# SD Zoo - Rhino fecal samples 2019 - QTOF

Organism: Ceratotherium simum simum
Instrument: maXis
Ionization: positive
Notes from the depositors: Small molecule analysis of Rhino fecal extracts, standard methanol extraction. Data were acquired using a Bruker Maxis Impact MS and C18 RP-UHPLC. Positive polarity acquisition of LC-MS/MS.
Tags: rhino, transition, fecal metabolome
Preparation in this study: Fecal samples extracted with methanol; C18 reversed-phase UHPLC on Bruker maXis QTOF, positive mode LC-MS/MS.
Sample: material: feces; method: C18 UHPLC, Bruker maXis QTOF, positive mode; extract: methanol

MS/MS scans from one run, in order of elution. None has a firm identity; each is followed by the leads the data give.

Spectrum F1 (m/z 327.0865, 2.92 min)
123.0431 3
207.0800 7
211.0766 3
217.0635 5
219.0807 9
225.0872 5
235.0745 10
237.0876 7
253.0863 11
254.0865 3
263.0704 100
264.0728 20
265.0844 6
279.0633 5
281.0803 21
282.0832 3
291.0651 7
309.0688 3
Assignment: Likely formula C18H14O6 ([M+H]+, ion C18H15O6+). Confidence 0.84.
Peak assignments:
  m/z 207.0800 C15H11O+
  m/z 217.0635 C16H9O+
  m/z 235.0745 C16H11O2+ (loss of C2H4O4)
  m/z 237.0876 C16H13O2+ (loss of C2H2O4)
  m/z 263.0704 C17H11O3+ (loss of CH2O2 + H2O)
  m/z 265.0844 C17H13O3+ (loss of CH2O3)
  m/z 279.0633 C17H11O4+ (loss of CH4O2)
  m/z 281.0803 C17H13O4+ (loss of CH2O2)
  m/z 291.0651 C18H11O4+ (loss of 2 H2O)

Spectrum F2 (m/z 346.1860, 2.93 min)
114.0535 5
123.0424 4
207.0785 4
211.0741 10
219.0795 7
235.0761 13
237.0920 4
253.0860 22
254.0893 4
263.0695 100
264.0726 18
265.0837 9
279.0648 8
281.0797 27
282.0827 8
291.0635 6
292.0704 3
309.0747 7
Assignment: Reads as metal adduct ion. Confidence 0.53.

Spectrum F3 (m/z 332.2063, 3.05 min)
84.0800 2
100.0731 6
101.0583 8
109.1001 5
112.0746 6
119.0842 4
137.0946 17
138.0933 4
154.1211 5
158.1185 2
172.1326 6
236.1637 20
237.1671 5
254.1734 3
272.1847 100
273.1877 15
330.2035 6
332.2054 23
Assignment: Likely formula C16H29NO6 ([M+H]+, ion C16H30NO6+). Confidence 0.77.
Peak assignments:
  m/z 101.0583 C5H9O2+
  m/z 109.1001 C8H13+
  m/z 112.0746 C6H10NO+
  m/z 137.0946 C9H13O+
  m/z 154.1211 C9H16NO+
  m/z 172.1326 C9H18NO2+
  m/z 236.1637 C14H22NO2+ (loss of C2H8O4)
  m/z 272.1847 C14H26NO4+ (loss of C2H4O2)

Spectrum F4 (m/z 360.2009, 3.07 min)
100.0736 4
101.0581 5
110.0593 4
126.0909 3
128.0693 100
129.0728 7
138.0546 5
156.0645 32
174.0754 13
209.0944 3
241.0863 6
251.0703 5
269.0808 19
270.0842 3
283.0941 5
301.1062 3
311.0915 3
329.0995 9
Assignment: Likely formula C17H29NO7 ([M+H]+, ion C17H30NO7+). A better scan would help confirm this. Confidence 0.83.
Peak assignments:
  m/z 101.0581 C5H9O2+
  m/z 110.0593 C6H8NO+
  m/z 128.0693 C6H10NO2+
  m/z 138.0546 C7H8NO2+
  m/z 156.0645 C7H10NO3+
  m/z 174.0754 C7H12NO4+

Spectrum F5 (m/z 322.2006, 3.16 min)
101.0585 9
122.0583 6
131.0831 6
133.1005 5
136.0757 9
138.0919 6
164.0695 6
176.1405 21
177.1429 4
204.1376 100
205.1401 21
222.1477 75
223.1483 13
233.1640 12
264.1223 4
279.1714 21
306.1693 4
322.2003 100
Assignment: Tentative composition C18H28NO4+. Confidence 0.66.
Peak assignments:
  m/z 101.0585 C5H9O2+
  m/z 122.0583 C7H8NO+
  m/z 133.1005 C10H13+
  m/z 136.0757 C8H10NO+
  m/z 164.0695 C9H10NO2+
  m/z 204.1376 C13H18NO+
  m/z 222.1477 C13H20NO2+
  m/z 306.1693 C17H24NO4+ (loss of CH4)
  m/z 322.2003 precursor
Structure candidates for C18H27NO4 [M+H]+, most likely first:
  CCCCCCC1=CC(=NOC(=O)CCCOC)C(C)=CC1=O: 0.12
  not listed: 0.88

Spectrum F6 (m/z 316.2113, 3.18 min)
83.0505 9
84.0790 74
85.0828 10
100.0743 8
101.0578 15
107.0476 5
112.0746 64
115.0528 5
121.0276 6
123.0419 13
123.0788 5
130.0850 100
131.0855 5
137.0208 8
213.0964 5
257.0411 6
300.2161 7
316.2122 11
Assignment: Tentative composition C16H30NO5+. Confidence 0.82.
Peak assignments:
  m/z 84.0790 C5H10N+
  m/z 100.0743 C5H10NO+
  m/z 101.0578 C5H9O2+
  m/z 107.0476 C7H7O+
  m/z 112.0746 C6H10NO+
  m/z 115.0528 C9H7+
  m/z 121.0276 C7H5O2+
  m/z 123.0419 C7H7O2+
  m/z 123.0788 C8H11O+
  m/z 130.0850 C6H12NO2+
  m/z 316.2122 precursor

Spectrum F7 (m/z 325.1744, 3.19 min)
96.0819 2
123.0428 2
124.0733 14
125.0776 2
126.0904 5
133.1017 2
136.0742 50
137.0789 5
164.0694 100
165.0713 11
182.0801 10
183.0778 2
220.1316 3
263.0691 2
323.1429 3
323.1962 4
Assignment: Likely formula C16H24N2O5 ([M+H]+, ion C16H25N2O5+). A better scan would help confirm this. Confidence 0.70.
Peak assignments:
  m/z 126.0904 C7H12NO+
  m/z 136.0742 C8H10NO+
  m/z 164.0694 C9H10NO2+
  m/z 182.0801 C9H12NO3+

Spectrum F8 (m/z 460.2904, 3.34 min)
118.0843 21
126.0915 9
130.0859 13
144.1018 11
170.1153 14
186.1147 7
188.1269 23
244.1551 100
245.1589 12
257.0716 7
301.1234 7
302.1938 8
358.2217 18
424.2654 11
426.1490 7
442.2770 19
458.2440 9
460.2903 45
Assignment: Mass differences fit H2O to 442.2770, 2 H2O to 424.2654. Low-mass fragments fit 144.1018 C7H14NO2+, 126.0915 C7H12NO+, 118.0843 C5H12NO2+. No confident formula. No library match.

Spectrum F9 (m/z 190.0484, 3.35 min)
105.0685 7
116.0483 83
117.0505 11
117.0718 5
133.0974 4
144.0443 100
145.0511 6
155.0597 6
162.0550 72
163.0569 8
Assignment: [M+H]+ of C10H7NO3; a weak lead is Kynurenic acid, O=C(O)c1cc(=O)c2ccccc2[nH]1 or something close to it. Likely class: Quinolines and derivatives. Confidence 0.52.
Peak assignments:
  m/z 116.0483 C8H6N+ (loss of C2H2O3)
  m/z 144.0443 C9H6NO+ (loss of CH2O2)
  m/z 162.0550 C9H8NO2+ (loss of CO)
Structure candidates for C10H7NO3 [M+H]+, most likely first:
  Kynurenic acid, O=C(O)c1cc(=O)c2ccccc2[nH]1: 0.48
  8-hydroxy-2-quinolinecarboxylic acid, O=C(O)c1ccc2cccc(O)c2n1: 0.05
  not listed: 0.47

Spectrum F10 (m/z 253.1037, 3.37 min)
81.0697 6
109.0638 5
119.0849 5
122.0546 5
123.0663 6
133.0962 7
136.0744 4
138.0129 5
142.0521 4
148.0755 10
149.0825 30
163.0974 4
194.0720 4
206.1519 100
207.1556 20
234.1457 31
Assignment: Low-mass fragments fit 81.0697 C6H9+. No confident formula. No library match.

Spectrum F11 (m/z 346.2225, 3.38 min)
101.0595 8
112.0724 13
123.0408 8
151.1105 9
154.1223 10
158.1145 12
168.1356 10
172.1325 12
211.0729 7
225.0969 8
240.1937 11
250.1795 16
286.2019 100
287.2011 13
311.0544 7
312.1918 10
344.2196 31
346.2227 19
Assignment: Tentative composition C17H32NO6+. A better scan would help confirm this.

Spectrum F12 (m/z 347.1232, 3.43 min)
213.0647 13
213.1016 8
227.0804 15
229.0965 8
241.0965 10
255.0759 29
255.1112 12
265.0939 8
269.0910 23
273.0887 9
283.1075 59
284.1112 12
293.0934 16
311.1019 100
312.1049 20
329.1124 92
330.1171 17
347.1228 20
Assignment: Likely formula C17H18N2O6 ([M+H]+, ion C17H19N2O6+). Confidence 0.87.
Peak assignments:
  m/z 213.0647 C12H9N2O2+
  m/z 213.1016 C13H13N2O+
  m/z 227.0804 C13H11N2O2+
  m/z 229.0965 C13H13N2O2+
  m/z 241.0965 C14H13N2O2+
  m/z 255.0759 C14H11N2O3+ (loss of C3H8O3)
  m/z 255.1112 C15H15N2O2+ (loss of C2H4O4)
  m/z 265.0939 C16H13N2O2+ (loss of CH6O4)
  m/z 269.0910 C15H13N2O3+ (loss of C2H6O3)
  m/z 283.1075 C16H15N2O3+ (loss of CH2O2 + H2O)
  m/z 311.1019 C17H15N2O4+ (loss of 2 H2O)
  m/z 329.1124 C17H17N2O5+ (loss of H2O)
  m/z 347.1228 precursor
Structure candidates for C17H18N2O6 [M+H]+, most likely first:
  O=Cc1cc(CCC(=O)O)c(Cc2[nH]c(C=O)cc2CCC(=O)O)[nH]1: 0.20
  not listed: 0.80

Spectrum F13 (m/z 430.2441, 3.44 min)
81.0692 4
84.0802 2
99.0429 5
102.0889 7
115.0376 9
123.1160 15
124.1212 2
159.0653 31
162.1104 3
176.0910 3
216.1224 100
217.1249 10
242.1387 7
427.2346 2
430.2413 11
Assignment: Likely COC(=O)CCC(=O)OCCN1C(C)(C)CC(OC(=O)CCC(=O)OC)CC1(C)C (C21H35NO8, [M+H]+). Likely class: Carboxylic acids and derivatives. Confidence 0.78.
Peak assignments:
  m/z 81.0692 C6H9+
  m/z 99.0429 C5H7O2+
  m/z 115.0376 C5H7O3+
  m/z 123.1160 C9H15+
  m/z 159.0653 C7H11O4+
  m/z 216.1224 C10H18NO4+
  m/z 242.1387 C12H20NO4+
  m/z 430.2413 precursor
Structure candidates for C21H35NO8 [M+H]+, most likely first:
  COC(=O)CCC(=O)OCCN1C(C)(C)CC(OC(=O)CCC(=O)OC)CC1(C)C: 0.78
  not listed: 0.22

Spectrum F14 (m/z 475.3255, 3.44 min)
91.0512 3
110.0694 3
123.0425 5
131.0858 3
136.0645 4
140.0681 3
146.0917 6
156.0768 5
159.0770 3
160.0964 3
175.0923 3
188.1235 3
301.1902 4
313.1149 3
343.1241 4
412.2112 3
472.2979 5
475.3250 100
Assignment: Tentatively O=C1CCCCC(=O)NCCCCCCNC(=O)CCCCC(=O)NCCCCCCN1 (C24H44N4O4, [M+Na]+). Likely class: Lactams. Another ion of the same compound would help confirm this. Confidence 0.54.
Peak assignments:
  m/z 123.0425 C7H7O2+
  m/z 131.0858 C10H11+
  m/z 159.0770 C9H12NaO+
  m/z 160.0964 C7H14NO3+
  m/z 475.3250 precursor

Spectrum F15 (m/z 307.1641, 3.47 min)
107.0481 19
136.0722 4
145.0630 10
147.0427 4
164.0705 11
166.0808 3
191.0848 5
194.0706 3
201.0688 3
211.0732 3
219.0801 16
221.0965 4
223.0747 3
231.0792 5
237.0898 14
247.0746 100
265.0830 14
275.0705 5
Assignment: Tentative composition C16H23N2O4+. A better scan would help confirm this. Some main peaks are unassigned, so the spectrum may be mixed.

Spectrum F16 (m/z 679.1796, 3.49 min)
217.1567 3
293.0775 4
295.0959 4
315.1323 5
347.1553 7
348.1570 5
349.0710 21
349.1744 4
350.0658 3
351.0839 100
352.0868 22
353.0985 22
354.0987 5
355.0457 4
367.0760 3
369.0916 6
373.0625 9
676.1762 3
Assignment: Tentative composition C36H32NaO12+. Confidence 0.58.
Peak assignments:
  m/z 315.1323 C20H20NaO2+

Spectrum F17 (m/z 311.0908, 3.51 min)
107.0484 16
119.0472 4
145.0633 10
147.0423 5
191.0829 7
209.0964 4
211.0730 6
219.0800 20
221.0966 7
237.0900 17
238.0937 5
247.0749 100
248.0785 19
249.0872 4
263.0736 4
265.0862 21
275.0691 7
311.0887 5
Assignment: Likely formula C18H14O5 ([M+H]+, ion C18H15O5+). Confidence 0.88.
Peak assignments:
  m/z 107.0484 C7H7O+
  m/z 145.0633 C10H9O+
  m/z 147.0423 C9H7O2+
  m/z 191.0829 C15H11+
  m/z 211.0730 C14H11O2+
  m/z 219.0800 C16H11O+ (loss of C2H4O4)
  m/z 237.0900 C16H13O2+ (loss of C2H2O3)
  m/z 247.0749 C17H11O2+ (loss of CH2O2 + H2O)
  m/z 275.0691 C18H11O3+ (loss of 2 H2O)
  m/z 311.0887 precursor

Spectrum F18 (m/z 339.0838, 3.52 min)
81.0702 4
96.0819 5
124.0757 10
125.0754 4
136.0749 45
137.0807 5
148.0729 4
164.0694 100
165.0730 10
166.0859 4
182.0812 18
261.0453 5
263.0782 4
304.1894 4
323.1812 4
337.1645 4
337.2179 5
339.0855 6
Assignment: Low-mass fragments fit 124.0757 C7H10NO+. Candidate ion formulas, none certain: C14H15N2O8+ (score 0.13, explains 73%). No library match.

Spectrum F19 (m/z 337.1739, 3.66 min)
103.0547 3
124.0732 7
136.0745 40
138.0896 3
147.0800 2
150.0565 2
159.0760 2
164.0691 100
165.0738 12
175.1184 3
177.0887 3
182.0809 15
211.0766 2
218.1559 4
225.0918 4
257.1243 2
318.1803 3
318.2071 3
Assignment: Tentative composition C17H25N2O5+. Confidence 0.54.
Peak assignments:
  m/z 136.0745 C8H10NO+
  m/z 164.0691 C9H10NO2+
  m/z 182.0809 C9H12NO3+

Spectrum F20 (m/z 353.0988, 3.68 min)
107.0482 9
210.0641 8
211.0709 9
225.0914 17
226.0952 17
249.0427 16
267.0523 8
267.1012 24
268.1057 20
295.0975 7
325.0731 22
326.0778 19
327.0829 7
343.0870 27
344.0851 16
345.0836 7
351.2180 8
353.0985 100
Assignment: Tentative composition C18H18NaO6+. A better scan would help confirm this.

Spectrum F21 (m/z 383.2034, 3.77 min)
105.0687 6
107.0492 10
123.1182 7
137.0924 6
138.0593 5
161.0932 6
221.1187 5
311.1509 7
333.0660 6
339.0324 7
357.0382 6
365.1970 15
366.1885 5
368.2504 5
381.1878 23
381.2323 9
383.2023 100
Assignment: Tentative composition C24H31O2S+. A better scan would help confirm this.

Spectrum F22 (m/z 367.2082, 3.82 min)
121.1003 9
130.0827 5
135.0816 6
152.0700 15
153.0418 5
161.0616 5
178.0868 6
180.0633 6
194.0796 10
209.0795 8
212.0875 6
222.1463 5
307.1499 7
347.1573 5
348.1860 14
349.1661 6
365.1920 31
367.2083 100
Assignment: Tentative composition C18H32NaO6+. A better scan would help confirm this.

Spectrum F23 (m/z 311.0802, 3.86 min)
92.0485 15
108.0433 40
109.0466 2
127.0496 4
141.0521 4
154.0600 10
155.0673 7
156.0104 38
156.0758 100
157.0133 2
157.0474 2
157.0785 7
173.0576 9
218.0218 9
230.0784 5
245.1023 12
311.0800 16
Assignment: Likely Sulfadimethoxine, COc1cc(NS(=O)(=O)c2ccc(N)cc2)nc(OC)n1 (C12H14N4O4S, [M+H]+). Likely class: Benzene and substituted derivatives. Confidence 0.79.
Peak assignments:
  m/z 92.0485 C6H6N+
  m/z 108.0433 C6H6NO+
  m/z 154.0600 C6H8N3O2+
  m/z 156.0104 C6H6NO2S+
  m/z 156.0758 C6H10N3O2+
  m/z 218.0218 C6H8N3O4S+ (loss of C6H7N)
  m/z 245.1023 C12H13N4O2+ (loss of H2O2S)
  m/z 311.0800 precursor
Structure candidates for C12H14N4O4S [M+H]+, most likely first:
  Sulfadimethoxine, COc1cc(NS(=O)(=O)c2ccc(N)cc2)nc(OC)n1: 0.79
  sulphamoprine, COc1cc(OC)nc(NS(=O)(=O)c2ccc(N)cc2)n1: 0.09
  Sulfadoxine, COc1ncnc(NS(=O)(=O)c2ccc(N)cc2)c1OC: 0.05
  not listed: 0.07

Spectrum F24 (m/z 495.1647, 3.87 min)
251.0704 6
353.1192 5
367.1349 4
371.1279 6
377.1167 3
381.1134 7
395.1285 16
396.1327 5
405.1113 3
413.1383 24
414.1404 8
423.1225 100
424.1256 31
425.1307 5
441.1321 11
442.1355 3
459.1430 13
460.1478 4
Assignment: Tentative composition C27H27O9+. Confidence 0.52.
Peak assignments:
  m/z 251.0704 C16H11O3+
  m/z 353.1192 C17H21O8+
  m/z 381.1134 C18H21O9+
  m/z 395.1285 C19H23O9+
  m/z 413.1383 C26H21O5+ (loss of CH6O4)
  m/z 423.1225 C27H19O5+ (loss of H8O4)
  m/z 441.1321 C27H21O6+ (loss of 3 H2O)
  m/z 459.1430 C27H23O7+ (loss of 2 H2O)

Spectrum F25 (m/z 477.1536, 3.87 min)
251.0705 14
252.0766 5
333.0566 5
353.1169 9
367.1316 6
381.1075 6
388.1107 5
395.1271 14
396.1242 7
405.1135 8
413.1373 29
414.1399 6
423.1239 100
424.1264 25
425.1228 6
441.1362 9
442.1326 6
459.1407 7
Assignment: Likely formula C27H24O8 ([M+H]+, ion C27H25O8+).
